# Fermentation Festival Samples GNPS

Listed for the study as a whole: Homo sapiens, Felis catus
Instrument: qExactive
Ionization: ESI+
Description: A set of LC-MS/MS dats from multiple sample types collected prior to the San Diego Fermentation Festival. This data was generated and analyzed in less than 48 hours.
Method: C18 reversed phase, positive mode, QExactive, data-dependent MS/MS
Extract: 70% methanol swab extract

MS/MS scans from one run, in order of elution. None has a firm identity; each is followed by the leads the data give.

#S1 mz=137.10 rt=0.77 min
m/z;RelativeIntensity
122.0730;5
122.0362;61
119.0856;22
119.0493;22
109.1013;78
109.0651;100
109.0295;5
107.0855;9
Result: Unknown.

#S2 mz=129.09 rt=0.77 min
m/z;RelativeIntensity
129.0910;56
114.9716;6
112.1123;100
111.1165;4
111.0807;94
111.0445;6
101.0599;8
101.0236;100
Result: Low-mass fragments fit 111.0807 C7H11O+, 101.0599 C5H9O2+.

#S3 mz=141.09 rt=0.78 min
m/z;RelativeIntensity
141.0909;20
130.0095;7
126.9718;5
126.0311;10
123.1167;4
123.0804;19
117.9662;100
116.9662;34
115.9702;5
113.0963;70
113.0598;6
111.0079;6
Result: Low-mass fragments fit 123.0804 C8H11O+, 113.0963 C7H13O+, 113.0598 C6H9O2+.

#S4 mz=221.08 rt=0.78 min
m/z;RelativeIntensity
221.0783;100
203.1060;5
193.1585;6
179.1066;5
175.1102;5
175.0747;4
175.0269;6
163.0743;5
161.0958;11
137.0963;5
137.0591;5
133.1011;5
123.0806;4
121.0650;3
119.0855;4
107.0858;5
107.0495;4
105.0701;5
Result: Low-mass fragments fit 137.0963 C9H13O+, 133.1011 C10H13+, 123.0806 C8H11O+, 121.0650 C8H9O+, 119.0855 C9H11+, 107.0858 C8H11+, 107.0495 C7H7O+, 105.0701 C8H9+.

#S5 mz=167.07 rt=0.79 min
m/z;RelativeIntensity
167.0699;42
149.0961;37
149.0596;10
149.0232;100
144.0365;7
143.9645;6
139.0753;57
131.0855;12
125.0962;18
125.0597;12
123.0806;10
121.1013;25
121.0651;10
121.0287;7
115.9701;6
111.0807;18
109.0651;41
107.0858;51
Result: Low-mass fragments fit 125.0597 C7H9O2+, 123.0806 C8H11O+, 121.0651 C8H9O+, 111.0807 C7H11O+, 109.0651 C7H9O+, 107.0858 C8H11+.

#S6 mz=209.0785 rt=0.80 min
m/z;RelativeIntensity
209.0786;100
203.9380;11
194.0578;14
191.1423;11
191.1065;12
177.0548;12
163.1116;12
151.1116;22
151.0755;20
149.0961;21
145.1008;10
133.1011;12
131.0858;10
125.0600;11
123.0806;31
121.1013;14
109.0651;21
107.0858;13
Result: Low-mass fragments fit 125.0600 C7H9O2+, 123.0806 C8H11O+, 109.0651 C7H9O+, 107.0858 C8H11+.

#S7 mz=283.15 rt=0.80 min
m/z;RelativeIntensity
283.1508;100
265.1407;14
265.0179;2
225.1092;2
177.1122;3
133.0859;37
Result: Low-mass fragments fit 133.0859 C6H13O3+. Often a marker: 133.0859 (polyethylene glycol unit); isomers are possible.

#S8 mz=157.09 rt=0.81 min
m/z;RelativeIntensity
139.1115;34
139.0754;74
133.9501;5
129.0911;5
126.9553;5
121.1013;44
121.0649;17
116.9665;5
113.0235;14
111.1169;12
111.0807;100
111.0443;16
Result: Unknown.
